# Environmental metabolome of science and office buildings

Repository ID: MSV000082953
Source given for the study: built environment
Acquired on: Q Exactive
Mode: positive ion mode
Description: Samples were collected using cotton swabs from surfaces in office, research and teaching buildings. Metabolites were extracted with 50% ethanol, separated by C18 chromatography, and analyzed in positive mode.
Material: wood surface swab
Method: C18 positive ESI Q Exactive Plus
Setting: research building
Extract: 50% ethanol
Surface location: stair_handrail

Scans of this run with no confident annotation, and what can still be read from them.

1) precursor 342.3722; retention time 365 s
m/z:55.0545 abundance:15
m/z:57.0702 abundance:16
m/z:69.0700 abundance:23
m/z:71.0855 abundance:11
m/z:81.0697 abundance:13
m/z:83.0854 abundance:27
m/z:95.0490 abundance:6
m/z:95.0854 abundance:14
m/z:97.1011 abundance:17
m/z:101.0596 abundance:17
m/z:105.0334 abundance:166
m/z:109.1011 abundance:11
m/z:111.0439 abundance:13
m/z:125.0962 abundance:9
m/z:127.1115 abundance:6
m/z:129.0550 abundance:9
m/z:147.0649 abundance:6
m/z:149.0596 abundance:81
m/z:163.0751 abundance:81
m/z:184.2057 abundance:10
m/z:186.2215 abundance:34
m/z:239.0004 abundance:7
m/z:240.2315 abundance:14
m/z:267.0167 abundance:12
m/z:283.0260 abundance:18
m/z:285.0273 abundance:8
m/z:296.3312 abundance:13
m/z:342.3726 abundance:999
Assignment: Ion formula probably C22H48NO+. This scan alone may not settle the call.

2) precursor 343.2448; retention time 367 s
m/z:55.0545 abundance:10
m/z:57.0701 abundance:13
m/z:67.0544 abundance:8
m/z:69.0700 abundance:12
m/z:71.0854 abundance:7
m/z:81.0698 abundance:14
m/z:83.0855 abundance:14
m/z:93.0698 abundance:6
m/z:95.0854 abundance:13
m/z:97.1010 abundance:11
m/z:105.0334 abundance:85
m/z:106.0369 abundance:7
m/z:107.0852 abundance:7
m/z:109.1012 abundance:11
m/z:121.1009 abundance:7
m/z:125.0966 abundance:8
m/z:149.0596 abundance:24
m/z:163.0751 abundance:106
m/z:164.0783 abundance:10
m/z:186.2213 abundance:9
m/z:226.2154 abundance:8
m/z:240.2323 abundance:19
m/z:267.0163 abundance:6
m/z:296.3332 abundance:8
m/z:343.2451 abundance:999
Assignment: Composition C17H36NaO5+; not identified further. This ion alone may not settle the call.

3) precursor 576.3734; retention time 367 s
m/z:55.0545 abundance:150 assignment:C4H7+
m/z:59.0495 abundance:126 assignment:C3H7O+
m/z:67.0543 abundance:298 assignment:C5H7+
m/z:73.0284 abundance:147 assignment:C3H5O2+
m/z:81.0698 abundance:143 assignment:C6H9+
m/z:83.0854 abundance:227 assignment:C6H11+
m/z:95.0854 abundance:143 assignment:C7H11+
m/z:97.1011 abundance:523 assignment:C7H13+
m/z:107.0856 abundance:214 assignment:C8H11+
m/z:109.1011 abundance:599 assignment:C8H13+
m/z:125.0960 abundance:923 assignment:C8H13O+
m/z:143.1066 abundance:181 assignment:C8H15O2+
m/z:153.0911 abundance:126 assignment:C9H13O2+
m/z:155.1064 abundance:129 assignment:C9H15O2+
m/z:171.1011 abundance:118 assignment:C9H15O3+
m/z:173.1171 abundance:263 assignment:C9H17O3+
m/z:189.1121 abundance:999 assignment:C9H17O4+
m/z:193.0497 abundance:216 assignment:C10H9O4+
m/z:227.1275 abundance:817 assignment:C12H19O4+
m/z:229.1428 abundance:211 assignment:C12H21O4+
m/z:237.0751 abundance:117 assignment:C12H13O5+
m/z:245.1379 abundance:210 assignment:C12H21O5+
m/z:353.2316 abundance:162 assignment:C20H33O5+
m/z:369.2266 abundance:693 assignment:C20H33O6+
m/z:371.2426 abundance:330 assignment:C20H35O6+
m/z:387.2378 abundance:282 assignment:C20H35O7+
m/z:399.2373 abundance:731 assignment:C21H35O7+
m/z:541.3373 abundance:741 assignment:C29H49O9+
Assignment: Ion formula probably C29H54NO10+.

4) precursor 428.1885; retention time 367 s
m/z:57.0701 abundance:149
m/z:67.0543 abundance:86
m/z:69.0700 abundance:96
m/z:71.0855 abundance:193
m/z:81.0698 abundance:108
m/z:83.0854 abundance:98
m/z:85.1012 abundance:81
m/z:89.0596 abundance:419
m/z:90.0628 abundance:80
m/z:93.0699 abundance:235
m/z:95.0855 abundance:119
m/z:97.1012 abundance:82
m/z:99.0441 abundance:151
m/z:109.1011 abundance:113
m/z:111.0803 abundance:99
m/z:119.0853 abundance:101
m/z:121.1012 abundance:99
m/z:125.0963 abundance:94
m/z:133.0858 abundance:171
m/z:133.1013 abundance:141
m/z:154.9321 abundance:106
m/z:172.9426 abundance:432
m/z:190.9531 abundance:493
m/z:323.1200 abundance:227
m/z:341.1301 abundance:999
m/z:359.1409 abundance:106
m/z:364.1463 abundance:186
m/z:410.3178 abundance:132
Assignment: Low-mass fragments fit 133.1013 C10H13+, 133.0858 C6H13O3+, 125.0963 C8H13O+, 121.1012 C9H13+, 119.0853 C9H11+, 111.0803 C7H11O+, 109.1011 C8H13+, 99.0441 C5H7O2+, 97.1012 C7H13+, 95.0855 C7H11+, 93.0699 C7H9+, 89.0596 C4H9O2+, 85.1012 C6H13+, 83.0854 C6H11+, 81.0698 C6H9+, 71.0855 C5H11+, 69.0700 C5H9+, 67.0543 C5H7+, 57.0701 C4H9+.

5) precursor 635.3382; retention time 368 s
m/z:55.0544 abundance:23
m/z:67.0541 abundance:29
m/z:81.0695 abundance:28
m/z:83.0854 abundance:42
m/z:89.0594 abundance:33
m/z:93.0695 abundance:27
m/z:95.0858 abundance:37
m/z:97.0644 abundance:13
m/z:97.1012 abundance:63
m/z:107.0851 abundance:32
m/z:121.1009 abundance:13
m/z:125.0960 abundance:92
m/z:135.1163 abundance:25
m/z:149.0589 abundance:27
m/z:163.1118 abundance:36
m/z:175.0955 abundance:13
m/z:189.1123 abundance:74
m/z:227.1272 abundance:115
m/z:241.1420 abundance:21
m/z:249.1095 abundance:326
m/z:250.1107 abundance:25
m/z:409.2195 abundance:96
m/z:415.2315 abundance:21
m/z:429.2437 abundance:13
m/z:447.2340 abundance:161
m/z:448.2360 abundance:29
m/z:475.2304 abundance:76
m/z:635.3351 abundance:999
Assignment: Low-mass fragments fit 163.1118 C11H15O+, 135.1163 C10H15+, 125.0960 C8H13O+, 107.0851 C8H11+, 97.1012 C7H13+, 95.0858 C7H11+, 93.0695 C7H9+, 89.0594 C4H9O2+, 83.0854 C6H11+, 81.0695 C6H9+, 67.0541 C5H7+, 55.0544 C4H7+.

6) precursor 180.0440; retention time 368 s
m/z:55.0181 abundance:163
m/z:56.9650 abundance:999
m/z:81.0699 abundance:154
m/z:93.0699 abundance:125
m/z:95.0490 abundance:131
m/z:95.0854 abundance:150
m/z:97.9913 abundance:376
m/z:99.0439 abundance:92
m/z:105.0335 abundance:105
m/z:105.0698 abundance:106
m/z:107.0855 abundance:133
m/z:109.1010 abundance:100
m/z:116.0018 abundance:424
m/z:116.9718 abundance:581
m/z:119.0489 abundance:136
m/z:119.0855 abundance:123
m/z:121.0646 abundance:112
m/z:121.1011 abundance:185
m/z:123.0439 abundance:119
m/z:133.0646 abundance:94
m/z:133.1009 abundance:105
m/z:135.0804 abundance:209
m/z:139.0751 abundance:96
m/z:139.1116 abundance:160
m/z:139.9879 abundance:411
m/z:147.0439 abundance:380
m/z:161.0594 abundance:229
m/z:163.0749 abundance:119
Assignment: Low-mass fragments fit 105.0698 C8H9+, 99.0439 C5H7O2+, 55.0181 C3H3O+.

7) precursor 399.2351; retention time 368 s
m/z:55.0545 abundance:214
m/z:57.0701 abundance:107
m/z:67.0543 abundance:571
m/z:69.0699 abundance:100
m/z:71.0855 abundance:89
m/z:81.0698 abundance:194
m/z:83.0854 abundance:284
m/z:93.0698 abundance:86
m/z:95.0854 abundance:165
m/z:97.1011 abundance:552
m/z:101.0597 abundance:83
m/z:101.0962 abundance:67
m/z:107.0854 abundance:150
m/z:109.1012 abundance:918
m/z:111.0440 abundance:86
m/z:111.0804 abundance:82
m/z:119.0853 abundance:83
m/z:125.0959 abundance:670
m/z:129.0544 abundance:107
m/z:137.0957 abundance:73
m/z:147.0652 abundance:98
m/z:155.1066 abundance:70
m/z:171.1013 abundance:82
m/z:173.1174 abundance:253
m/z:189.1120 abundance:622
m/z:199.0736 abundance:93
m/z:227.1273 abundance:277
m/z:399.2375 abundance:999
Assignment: Low-mass fragments fit 173.1174 C9H17O3+, 171.1013 C9H15O3+, 155.1066 C9H15O2+, 147.0652 C6H11O4+, 137.0957 C9H13O+, 129.0544 C6H9O3+, 125.0959 C8H13O+, 119.0853 C9H11+, 111.0804 C7H11O+, 111.0440 C6H7O2+, 109.1012 C8H13+, 107.0854 C8H11+, 101.0962 C6H13O+, 101.0597 C5H9O2+, 97.1011 C7H13+, 95.0854 C7H11+, 93.0698 C7H9+, 83.0854 C6H11+, 81.0698 C6H9+, 71.0855 C5H11+, 69.0699 C5H9+, 67.0543 C5H7+, 57.0701 C4H9+, 55.0545 C4H7+.

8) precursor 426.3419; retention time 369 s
m/z:57.0701 abundance:135 assignment:C4H9+
m/z:69.0699 abundance:34
m/z:71.0855 abundance:322 assignment:C5H11+
m/z:73.0647 abundance:52 assignment:C4H9O+
m/z:85.1011 abundance:202 assignment:C6H13+
m/z:89.0596 abundance:999 assignment:C4H9O2+
m/z:107.0702 abundance:32
m/z:127.1480 abundance:36
m/z:133.0858 abundance:465 assignment:C6H13O3+
m/z:171.1741 abundance:40
m/z:177.1120 abundance:160 assignment:C8H17O4+
m/z:215.2003 abundance:95 assignment:C13H27O2+
m/z:259.2268 abundance:45
m/z:283.1748 abundance:129 assignment:C12H27O7+
m/z:409.3156 abundance:273 assignment:C21H45O7+
m/z:410.3190 abundance:44
Assignment: [M+NH4]+ of C21H44O7; best candidate, uncertain: CCCCCCCCCOCCOCCOCCOCCOCCOCCO. Likely class: Organooxygen compounds. (p = 0.64).
Ranked candidates for C21H44O7 [M+NH4]+: CCCCCCCCCOCCOCCOCCOCCOCCOCCO, p=0.64 | none of these, p=0.36

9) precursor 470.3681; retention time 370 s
m/z:57.0701 abundance:144 assignment:C4H9+
m/z:69.0699 abundance:39
m/z:71.0855 abundance:323 assignment:C5H11+
m/z:73.0648 abundance:60 assignment:C4H9O+
m/z:85.1011 abundance:210 assignment:C6H13+
m/z:87.0440 abundance:32
m/z:89.0596 abundance:999 assignment:C4H9O2+
m/z:117.0908 abundance:46 assignment:C6H13O2+
m/z:127.1479 abundance:39
m/z:133.0858 abundance:511 assignment:C6H13O3+
m/z:171.1742 abundance:38
m/z:177.1119 abundance:165 assignment:C8H17O4+
m/z:215.2004 abundance:101 assignment:C13H27O2+
m/z:259.2264 abundance:65
m/z:327.2007 abundance:98 assignment:C14H31O8+
m/z:453.3412 abundance:232 assignment:C23H49O8+
m/z:454.3454 abundance:31
Assignment: [M+NH4]+ of C23H48O8; a weak lead is CCCCCCCCCOCCOCCOCCOCCOCCOCCOCCO or something close to it. Likely class: Organooxygen compounds. (p = 0.52).
Ranked candidates for C23H48O8 [M+NH4]+: CCCCCCCCCOCCOCCOCCOCCOCCOCCOCCO, p=0.41 | CCC(C)CCCCCOCCOCCOCCOCCOCCOCCOCCO (in silico), p=0.03 | CC(C)CCCCCCOCCOCCOCCOCCOCCOCCOCCO (in silico), p=0.03 | none of these, p=0.53

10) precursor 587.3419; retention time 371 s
m/z:55.0545 abundance:77 assignment:C4H7+
m/z:59.0494 abundance:41 assignment:C3H7O+
m/z:67.0543 abundance:191 assignment:C5H7+
m/z:81.0698 abundance:53 assignment:C6H9+
m/z:83.0854 abundance:118 assignment:C6H11+
m/z:89.0596 abundance:65 assignment:C4H9O2+
m/z:97.1011 abundance:414 assignment:C7H13+
m/z:107.0854 abundance:120 assignment:C8H11+
m/z:109.1011 abundance:320 assignment:C8H13+
m/z:125.0960 abundance:651 assignment:C8H13O+
m/z:135.0803 abundance:75 assignment:C9H11O+
m/z:143.1065 abundance:55 assignment:C8H15O2+
m/z:153.0908 abundance:102 assignment:C9H13O2+
m/z:171.1013 abundance:119 assignment:C9H15O3+
m/z:173.1171 abundance:104 assignment:C9H17O3+
m/z:189.1120 abundance:722 assignment:C9H17O4+
m/z:227.1275 abundance:999 assignment:C12H19O4+
m/z:228.1306 abundance:67
m/z:245.1381 abundance:74 assignment:C12H21O5+
m/z:381.2267 abundance:157 assignment:C21H33O6+
m/z:397.2216 abundance:307 assignment:C21H33O7+
m/z:398.2237 abundance:42
m/z:399.2371 abundance:578 assignment:C21H35O7+
m/z:400.2411 abundance:69
m/z:415.2322 abundance:235 assignment:C21H35O8+
m/z:551.3208 abundance:117 assignment:C30H47O9+
m/z:569.3311 abundance:265 assignment:C30H49O10+
m/z:570.3352 abundance:45
Assignment: Ion formula probably C30H51O11+. (p = 0.62)

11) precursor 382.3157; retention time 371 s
m/z:57.0701 abundance:171 assignment:C4H9+
m/z:67.0543 abundance:53 assignment:C5H7+
m/z:69.0700 abundance:52 assignment:C5H9+
m/z:71.0855 abundance:340 assignment:C5H11+
m/z:73.0648 abundance:49 assignment:C4H9O+
m/z:81.0698 abundance:47 assignment:C6H9+
m/z:83.0854 abundance:39
m/z:85.1011 abundance:235 assignment:C6H13+
m/z:89.0596 abundance:999 assignment:C4H9O2+
m/z:93.0698 abundance:31
m/z:95.0856 abundance:57 assignment:C7H11+
m/z:107.0700 abundance:37
m/z:109.1011 abundance:89 assignment:C8H13+
m/z:121.1009 abundance:32
m/z:125.0959 abundance:38
m/z:133.0858 abundance:496 assignment:C6H13O3+
m/z:135.0441 abundance:32
m/z:151.0960 abundance:43 assignment:C6H15O4+
m/z:171.1741 abundance:33
m/z:177.1122 abundance:118 assignment:C8H17O4+
m/z:189.1116 abundance:36
m/z:215.2004 abundance:71
m/z:239.1485 abundance:231 assignment:C10H23O6+
m/z:259.2266 abundance:33
m/z:365.2892 abundance:370 assignment:C19H41O6+
m/z:366.2920 abundance:40
Assignment: [M+NH4]+ of C19H40O6; a weak lead is 3,6,9,12,15-Pentaoxatetracosan-1-ol, CCCCCCCCCOCCOCCOCCOCCOCCO or something close to it. Likely class: Organooxygen compounds. (p = 0.51).
Ranked candidates for C19H40O6 [M+NH4]+: 3,6,9,12,15-Pentaoxatetracosan-1-ol, CCCCCCCCCOCCOCCOCCOCCOCCO, p=0.31 | CC(C)CCCCCCOCCOCCOCCOCCOCCO, p=0.06 | CCC(C)CCCCCOCCOCCOCCOCCOCCO, p=0.05 | none of these, p=0.58

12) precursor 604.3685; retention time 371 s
m/z:55.0544 abundance:50 assignment:C4H7+
m/z:67.0543 abundance:133 assignment:C5H7+
m/z:83.0854 abundance:80 assignment:C6H11+
m/z:89.0596 abundance:86 assignment:C4H9O2+
m/z:97.1011 abundance:275 assignment:C7H13+
m/z:107.0854 abundance:81 assignment:C8H11+
m/z:109.1011 abundance:237 assignment:C8H13+
m/z:125.0959 abundance:469 assignment:C8H13O+
m/z:133.0859 abundance:40
m/z:135.0804 abundance:39
m/z:143.1064 abundance:39
m/z:153.0907 abundance:78 assignment:C9H13O2+
m/z:155.1063 abundance:39
m/z:171.1013 abundance:101 assignment:C9H15O3+
m/z:173.1170 abundance:96 assignment:C9H17O3+
m/z:189.1119 abundance:604 assignment:C9H17O4+
m/z:227.1275 abundance:999 assignment:C12H19O4+
m/z:228.1309 abundance:79
m/z:245.1380 abundance:59 assignment:C12H21O5+
m/z:381.2266 abundance:120 assignment:C21H33O6+
m/z:397.2212 abundance:294 assignment:C21H33O7+
m/z:398.2230 abundance:41
m/z:399.2371 abundance:569 assignment:C21H35O7+
m/z:400.2408 abundance:86
m/z:415.2317 abundance:245 assignment:C21H35O8+
m/z:551.3211 abundance:99 assignment:C30H47O9+
m/z:569.3312 abundance:299 assignment:C30H49O10+
m/z:570.3351 abundance:58
Assignment: Ion formula probably C30H54NO11+.

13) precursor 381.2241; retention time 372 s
m/z:55.0544 abundance:14 assignment:C4H7+
m/z:57.0701 abundance:38 assignment:C4H9+
m/z:59.0493 abundance:13 assignment:C3H7O+
m/z:67.0543 abundance:20 assignment:C5H7+
m/z:69.0698 abundance:17 assignment:C5H9+
m/z:71.0855 abundance:73 assignment:C5H11+
m/z:73.0283 abundance:16 assignment:C3H5O2+
m/z:81.0697 abundance:21 assignment:C6H9+
m/z:83.0853 abundance:19 assignment:C6H11+
m/z:85.1012 abundance:46 assignment:C6H13+
m/z:89.0596 abundance:220 assignment:C4H9O2+
m/z:93.0696 abundance:14 assignment:C7H9+
m/z:95.0855 abundance:23 assignment:C7H11+
m/z:97.1013 abundance:29 assignment:C7H13+
m/z:103.0387 abundance:17 assignment:C4H7O3+
m/z:107.0854 abundance:23 assignment:C8H11+
m/z:109.1010 abundance:19 assignment:C8H13+
m/z:121.1008 abundance:13 assignment:C9H13+
m/z:125.0959 abundance:36 assignment:C8H13O+
m/z:133.0858 abundance:103 assignment:C6H13O3+
m/z:149.0229 abundance:22 assignment:C8H5O3+
m/z:153.0907 abundance:14 assignment:C9H13O2+
m/z:177.1119 abundance:15 assignment:C8H17O4+
m/z:189.1121 abundance:26 assignment:C9H17O4+
m/z:225.1097 abundance:20 assignment:C10H18NaO4+
m/z:239.1493 abundance:34 assignment:C10H23O6+
m/z:365.2887 abundance:92
m/z:381.2243 abundance:999 assignment:C19H34NaO6+ precursor
Assignment: Ion C19H34NaO6+, likely [M+Na]+ of C19H34O6; structure open. This ion alone may not settle the call. (p = 0.82)

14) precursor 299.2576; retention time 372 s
m/z:55.0545 abundance:274 assignment:C4H7+
m/z:57.0701 abundance:796 assignment:C4H9+
m/z:67.0543 abundance:436 assignment:C5H7+
m/z:69.0699 abundance:608 assignment:C5H9+
m/z:71.0855 abundance:889 assignment:C5H11+
m/z:81.0698 abundance:999 assignment:C6H9+
m/z:83.0854 abundance:747 assignment:C6H11+
m/z:85.1011 abundance:326 assignment:C6H13+
m/z:93.0697 abundance:170 assignment:C7H9+
m/z:95.0854 abundance:952 assignment:C7H11+
m/z:97.1011 abundance:711 assignment:C7H13+
m/z:100.0756 abundance:782
m/z:107.0853 abundance:239 assignment:C8H11+
m/z:109.1011 abundance:594 assignment:C8H13+
m/z:111.1166 abundance:338 assignment:C8H15+
m/z:119.0855 abundance:183 assignment:C9H11+
m/z:121.1010 abundance:249 assignment:C9H13+
m/z:123.1166 abundance:384 assignment:C9H15+
m/z:133.1010 abundance:268 assignment:C10H13+
m/z:137.1324 abundance:202 assignment:C10H17+
m/z:141.1272 abundance:428 assignment:C9H17O+
m/z:147.1166 abundance:223 assignment:C11H15+
m/z:155.1429 abundance:490 assignment:C10H19O+
m/z:245.2261 abundance:413 assignment:C18H29+
m/z:253.2522 abundance:185 assignment:C17H33O+
m/z:263.2364 abundance:327 assignment:C18H31O+
m/z:281.2463 abundance:210 assignment:C18H33O2+
m/z:299.2574 abundance:429 assignment:C18H35O3+ precursor
Assignment: Ion C18H35O3+, likely [M+H]+ of C18H34O3; structure open. Likely class: Fatty Acyls. (p = 0.83).
Ranked candidates for C18H34O3 [M+H]+: 9-Oxooctadecanoic acid, CCCCCCCCCC(=O)CCCCCCCC(=O)O, p=0.30 | 10-Oxooctadecanoic acid, CCCCCCCCC(=O)CCCCCCCCC(=O)O, p=0.05 | FA 18:1+1O, CCCCCCCCC1OC1CCCCCCCC(=O)O, p=0.04 | none of these, p=0.61

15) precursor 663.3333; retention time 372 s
m/z:55.0545 abundance:13
m/z:59.0493 abundance:12
m/z:67.0544 abundance:17 assignment:C5H7+
m/z:81.0699 abundance:21 assignment:C6H9+
m/z:83.0491 abundance:11
m/z:83.0856 abundance:17 assignment:C6H11+
m/z:89.0596 abundance:23 assignment:C4H9O2+
m/z:93.0695 abundance:14
m/z:95.0853 abundance:14
m/z:97.1013 abundance:43 assignment:C7H13+
m/z:107.0854 abundance:25 assignment:C8H11+
m/z:109.1013 abundance:17 assignment:C8H13+
m/z:125.0959 abundance:65 assignment:C8H13O+
m/z:133.0856 abundance:15 assignment:C6H13O3+
m/z:135.1167 abundance:16 assignment:C10H15+
m/z:145.1008 abundance:13
m/z:163.1118 abundance:22 assignment:C11H15O+
m/z:189.1117 abundance:46 assignment:C9H17O4+
m/z:211.0939 abundance:75 assignment:C9H16NaO4+
m/z:227.1275 abundance:106 assignment:C12H19O4+
m/z:249.1095 abundance:362 assignment:C12H18NaO4+
m/z:250.1144 abundance:16
m/z:437.2141 abundance:99 assignment:C21H34NaO8+
m/z:438.2171 abundance:14
m/z:475.2294 abundance:154 assignment:C24H36NaO8+
m/z:476.2337 abundance:26
m/z:663.3316 abundance:999 assignment:C33H52NaO12+ precursor
Assignment: Ion formula probably C33H52NaO12+. This ion alone may not settle the call. (p = 0.71)

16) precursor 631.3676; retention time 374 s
m/z:55.0545 abundance:94 assignment:C4H7+
m/z:67.0543 abundance:104 assignment:C5H7+
m/z:69.0699 abundance:79 assignment:C5H9+
m/z:81.0698 abundance:91 assignment:C6H9+
m/z:83.0854 abundance:137 assignment:C6H11+
m/z:97.1011 abundance:393 assignment:C7H13+
m/z:107.0854 abundance:170 assignment:C8H11+
m/z:125.0960 abundance:646 assignment:C8H13O+
m/z:135.1167 abundance:273 assignment:C10H15+
m/z:153.0909 abundance:237 assignment:C9H13O2+
m/z:153.1272 abundance:209 assignment:C10H17O+
m/z:171.1013 abundance:120 assignment:C9H15O3+
m/z:189.1120 abundance:711 assignment:C9H17O4+
m/z:199.1691 abundance:154 assignment:C12H23O2+
m/z:217.1432 abundance:385 assignment:C11H21O4+
m/z:227.1275 abundance:999 assignment:C12H19O4+
m/z:228.1310 abundance:72
m/z:245.1380 abundance:109 assignment:C12H21O5+
m/z:255.1588 abundance:539 assignment:C14H23O4+
m/z:397.2218 abundance:287 assignment:C21H33O7+
m/z:407.2426 abundance:92 assignment:C23H35O6+
m/z:415.2322 abundance:385 assignment:C21H35O8+
m/z:425.2528 abundance:579 assignment:C23H37O7+
m/z:426.2570 abundance:83
m/z:443.2633 abundance:463 assignment:C23H39O8+
m/z:577.3367 abundance:116 assignment:C32H49O9+
m/z:595.3469 abundance:237 assignment:C32H51O10+
m/z:613.3570 abundance:191 assignment:C32H53O11+
Assignment: Ion formula probably C32H55O12+.

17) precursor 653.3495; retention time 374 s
m/z:55.0544 abundance:6
m/z:67.0543 abundance:8 assignment:C5H7+
m/z:81.0697 abundance:6
m/z:83.0855 abundance:10 assignment:C6H11+
m/z:89.0597 abundance:10 assignment:C4H9O2+
m/z:97.1011 abundance:26 assignment:C7H13+
m/z:107.0854 abundance:14 assignment:C8H11+
m/z:125.0960 abundance:45 assignment:C8H13O+
m/z:133.0858 abundance:6
m/z:135.1167 abundance:19 assignment:C10H15+
m/z:153.1272 abundance:15 assignment:C10H17O+
m/z:171.1015 abundance:7 assignment:C9H15O3+
m/z:189.1120 abundance:36 assignment:C9H17O4+
m/z:211.0939 abundance:170 assignment:C9H16NaO4+
m/z:212.0975 abundance:10
m/z:217.1432 abundance:18 assignment:C11H21O4+
m/z:227.1275 abundance:69 assignment:C12H19O4+
m/z:239.1251 abundance:61 assignment:C11H20NaO4+
m/z:249.1092 abundance:5
m/z:255.1589 abundance:32 assignment:C14H23O4+
m/z:277.1407 abundance:7 assignment:C14H22NaO4+
m/z:415.2321 abundance:6
m/z:437.2140 abundance:111 assignment:C21H34NaO8+
m/z:438.2171 abundance:13
m/z:443.2654 abundance:7
m/z:465.2453 abundance:177 assignment:C23H38NaO8+
m/z:466.2491 abundance:25
m/z:653.3497 abundance:999 assignment:C32H54NaO12+ precursor
Assignment: Ion formula probably C32H54NaO12+. (p = 0.72).
Ranked candidates for C32H54O12 [M+Na]+: CCOC(=O)CCCCCCCC(=O)OCC(COC(=O)CCCCCCCC(=O)O)OC(=O)CCCCCCCC(=O)O (in silico), p=0.11 | none of these, p=0.89

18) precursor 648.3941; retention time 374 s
m/z:67.0543 abundance:82 assignment:C5H7+
m/z:81.0698 abundance:65 assignment:C6H9+
m/z:83.0854 abundance:104 assignment:C6H11+
m/z:89.0597 abundance:70 assignment:C4H9O2+
m/z:93.0698 abundance:66 assignment:C7H9+
m/z:97.1011 abundance:308 assignment:C7H13+
m/z:107.0855 abundance:135 assignment:C8H11+
m/z:125.0960 abundance:574 assignment:C8H13O+
m/z:135.1167 abundance:226 assignment:C10H15+
m/z:153.0908 abundance:180 assignment:C9H13O2+
m/z:153.1272 abundance:183 assignment:C10H17O+
m/z:171.1014 abundance:106 assignment:C9H15O3+
m/z:189.1120 abundance:651 assignment:C9H17O4+
m/z:217.1432 abundance:356 assignment:C11H21O4+
m/z:227.1275 abundance:999 assignment:C12H19O4+
m/z:228.1308 abundance:71
m/z:245.1379 abundance:104 assignment:C12H21O5+
m/z:255.1588 abundance:563 assignment:C14H23O4+
m/z:397.2218 abundance:288 assignment:C21H33O7+
m/z:407.2421 abundance:75
m/z:415.2322 abundance:428 assignment:C21H35O8+
m/z:425.2529 abundance:594 assignment:C23H37O7+
m/z:426.2560 abundance:66
m/z:443.2635 abundance:578 assignment:C23H39O8+
m/z:444.2678 abundance:71
m/z:577.3350 abundance:116 assignment:C32H49O9+
m/z:595.3473 abundance:275 assignment:C32H51O10+
m/z:613.3568 abundance:254 assignment:C32H53O11+
Assignment: Ion formula probably C32H58NO12+.

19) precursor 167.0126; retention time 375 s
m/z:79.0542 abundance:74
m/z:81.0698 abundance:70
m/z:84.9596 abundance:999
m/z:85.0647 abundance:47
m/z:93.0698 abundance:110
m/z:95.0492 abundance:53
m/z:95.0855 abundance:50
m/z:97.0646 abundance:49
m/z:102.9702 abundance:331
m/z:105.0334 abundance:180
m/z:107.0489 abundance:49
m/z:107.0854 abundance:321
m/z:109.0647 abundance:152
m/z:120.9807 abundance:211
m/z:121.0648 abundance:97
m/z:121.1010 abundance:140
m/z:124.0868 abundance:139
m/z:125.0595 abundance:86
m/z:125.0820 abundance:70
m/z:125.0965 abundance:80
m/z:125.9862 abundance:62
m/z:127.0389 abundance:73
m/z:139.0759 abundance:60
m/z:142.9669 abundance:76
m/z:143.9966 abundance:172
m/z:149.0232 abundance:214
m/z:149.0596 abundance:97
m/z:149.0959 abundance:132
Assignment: Likely inorganic or metal-containing ion. This scan alone may not settle the call. (p = 0.78)
